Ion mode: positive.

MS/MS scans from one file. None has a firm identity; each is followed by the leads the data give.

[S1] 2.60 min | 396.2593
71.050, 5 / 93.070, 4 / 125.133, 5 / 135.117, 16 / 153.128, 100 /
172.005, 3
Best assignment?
Likely formula C18H34O8 ([M+NH4]+, ion C18H38NO8+).
Peaks: m/z 153.128 C10H17O+ | m/z 135.117 C10H15+ | m/z 125.133 C9H17+ | m/z 71.050 C4H7O+

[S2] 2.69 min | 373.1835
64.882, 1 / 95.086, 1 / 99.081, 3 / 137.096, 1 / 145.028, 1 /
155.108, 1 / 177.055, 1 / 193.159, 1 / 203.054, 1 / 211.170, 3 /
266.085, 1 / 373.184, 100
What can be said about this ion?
By mass alone: 137.096 C9H13O+, 99.081 C6H11O+, 95.086 C7H11+.

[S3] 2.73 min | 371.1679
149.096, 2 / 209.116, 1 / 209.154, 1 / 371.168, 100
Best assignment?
Best ion formula, uncertain: C16H28NaO8+.
Peaks: m/z 371.168 precursor | m/z 209.154 C13H21O2+ | m/z 209.116 C10H18NaO3+ | m/z 149.096 C10H13O+

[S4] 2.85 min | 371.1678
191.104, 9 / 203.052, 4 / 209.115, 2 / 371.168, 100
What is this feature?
Likely formula C16H28O8 ([M+Na]+, ion C16H28NaO8+).
Chance of each structure for C16H28O8 [M+Na]+: 10-Hydroxylinalyl oxide 7-glucoside, C=CC1(CO)CCC(C(C)(C)OC2OC(CO)C(O)C(O)C2O)O1, p=0.13 | CC(=CCC(O)C=CC(C)OC1OC(CO)C(O)C(O)C1O)CO, p=0.06 | C=CC1(C)CCC(OC2OC(CO)C(O)C(O)C2O)(C(C)(C)O)O1, p=0.05 | none of these, p=0.76
Peaks: m/z 371.168 precursor | m/z 209.115 C10H18NaO3+ | m/z 203.052 C6H12NaO6+ | m/z 191.104 C10H16NaO2+

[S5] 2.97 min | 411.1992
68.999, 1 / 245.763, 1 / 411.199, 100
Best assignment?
Composition C19H32NaO8+; not identified further. This ion alone may not settle the call.

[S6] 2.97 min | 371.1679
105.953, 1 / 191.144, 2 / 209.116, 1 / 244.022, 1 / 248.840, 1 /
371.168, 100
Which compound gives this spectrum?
Best ion formula, uncertain: C16H28NaO8+.
Peaks: m/z 371.168 precursor | m/z 209.116 C10H18NaO3+ | m/z 191.144 C13H19O+

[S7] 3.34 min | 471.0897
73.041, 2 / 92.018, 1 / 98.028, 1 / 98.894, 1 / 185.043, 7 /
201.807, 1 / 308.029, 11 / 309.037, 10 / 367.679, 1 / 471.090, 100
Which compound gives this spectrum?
Likely Kaempferol-3-O-glucoside, O=c1c(OC2OC(CO)C(O)C(O)C2O)c(-c2ccc(O)cc2)oc2cc(O)cc(O)c12 or a close isomer (C21H20O11, [M+Na]+).
Chance of each structure for C21H20O11 [M+Na]+: Kaempferol-3-O-glucoside, O=c1c(OC2OC(CO)C(O)C(O)C2O)c(-c2ccc(O)cc2)oc2cc(O)cc(O)c12, p=0.80 | kaempferol 3-O-glucofuranoside, O=c1c(OC2OC(C(O)CO)C(O)C2O)c(-c2ccc(O)cc2)oc2cc(O)cc(O)c12, p=0.04 | none of these, p=0.16
Peaks: m/z 471.090 precursor | m/z 309.037 C15H10NaO6+ | m/z 308.029 C15H9NaO6+• | m/z 185.043 C6H10NaO5+

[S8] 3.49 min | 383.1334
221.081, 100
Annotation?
Best ion formula, uncertain: C18H23O9+. This ion alone may not settle the call.
Peaks: m/z 221.081 C12H13O4+

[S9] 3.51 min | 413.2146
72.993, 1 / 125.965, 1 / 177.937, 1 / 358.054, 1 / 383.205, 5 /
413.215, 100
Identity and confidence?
Best ion formula, uncertain: C19H34NaO8+.
Peaks: m/z 413.215 precursor | m/z 383.205 C18H32NaO7+ (loss of CH2O) | m/z 72.993 C2HO3+

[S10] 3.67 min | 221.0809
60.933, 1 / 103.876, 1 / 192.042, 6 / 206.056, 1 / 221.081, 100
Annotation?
Likely formula C12H12O4 ([M+H]+, ion C12H13O4+). Class: Benzopyrans.
Chance of each structure for C12H12O4 [M+H]+: 5,7-dihydroxy-2-propylchromone, CCCc1cc(=O)c2c(O)cc(O)cc2o1, p=0.12 | 5,7-dihydroxy-4-propyl-2H-chromen-2-one, CCCc1cc(=O)oc2cc(O)cc(O)c12, p=0.05 | none of these, p=0.83
Peaks: m/z 221.081 precursor | m/z 192.042 C10H8O4+•

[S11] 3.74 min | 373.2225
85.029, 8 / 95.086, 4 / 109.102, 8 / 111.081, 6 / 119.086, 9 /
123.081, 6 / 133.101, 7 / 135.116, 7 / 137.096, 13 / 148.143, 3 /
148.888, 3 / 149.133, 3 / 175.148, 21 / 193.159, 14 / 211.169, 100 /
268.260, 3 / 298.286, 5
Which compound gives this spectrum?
[M+H]+ of C19H32O7; a weak lead is CC1=C(CCC(C)OC2OC(CO)C(O)C(O)C2O)C(C)(C)CC(=O)C1 or something close to it. Class: Fatty Acyls.
Chance of each structure for C19H32O7 [M+H]+: CC1=C(CCC(C)OC2OC(CO)C(O)C(O)C2O)C(C)(C)CC(=O)C1, p=0.54 | none of these, p=0.46
Peaks: m/z 211.169 C13H23O2+ | m/z 193.159 C13H21O+ | m/z 175.148 C13H19+ | m/z 137.096 C9H13O+ | m/z 135.116 C10H15+ | m/z 133.101 C10H13+ | m/z 123.081 C8H11O+ | m/z 119.086 C9H11+ | m/z 111.081 C7H11O+ | m/z 109.102 C8H13+ | m/z 85.029 C4H5O2+

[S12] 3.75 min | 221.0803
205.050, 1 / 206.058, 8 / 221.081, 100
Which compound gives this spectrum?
Likely formula C12H12O4 ([M+H]+, ion C12H13O4+).
Peaks: m/z 221.081 precursor | m/z 206.058 C11H10O4+• | m/z 205.050 C11H9O4+ (loss of CH4)

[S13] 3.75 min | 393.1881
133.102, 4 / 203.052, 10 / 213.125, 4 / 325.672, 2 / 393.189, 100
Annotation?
Likely formula C19H30O7 ([M+Na]+, ion C19H30NaO7+).
Peaks: m/z 393.189 precursor | m/z 213.125 C13H18NaO+ | m/z 203.052 C6H12NaO6+ | m/z 133.102 C10H13+

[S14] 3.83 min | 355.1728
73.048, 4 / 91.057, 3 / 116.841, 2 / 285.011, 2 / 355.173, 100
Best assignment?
Composition C16H28NaO7+; not identified further. A better scan would help confirm this.

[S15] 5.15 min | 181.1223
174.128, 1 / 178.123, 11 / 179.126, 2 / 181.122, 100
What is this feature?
Composition C11H17O2+; not identified further. A better scan would help confirm this.

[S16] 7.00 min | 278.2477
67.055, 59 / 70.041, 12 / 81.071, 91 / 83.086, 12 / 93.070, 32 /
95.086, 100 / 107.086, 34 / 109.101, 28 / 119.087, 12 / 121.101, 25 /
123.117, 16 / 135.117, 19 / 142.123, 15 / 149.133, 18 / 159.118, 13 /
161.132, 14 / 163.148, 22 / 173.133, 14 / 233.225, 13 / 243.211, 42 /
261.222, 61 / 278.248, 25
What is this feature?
Likely the lipid FA 18:3 amide (C18H31NO, [M+H]+).
Peaks: m/z 278.248 precursor | m/z 261.222 C18H29O+ (loss of NH3) | m/z 243.211 C18H27+ (loss of H2O + NH3) | m/z 163.148 C12H19+ | m/z 149.133 C11H17+ | m/z 142.123 C8H16NO+ | m/z 135.117 C10H15+ | m/z 123.117 C9H15+ | m/z 121.101 C9H13+ | m/z 119.087 C9H11+ | m/z 109.101 C8H13+ | m/z 107.086 C8H11+ | m/z 95.086 C7H11+ | m/z 93.070 C7H9+ | m/z 83.086 C6H11+ | m/z 81.071 C6H9+ | m/z 67.055 C5H7+
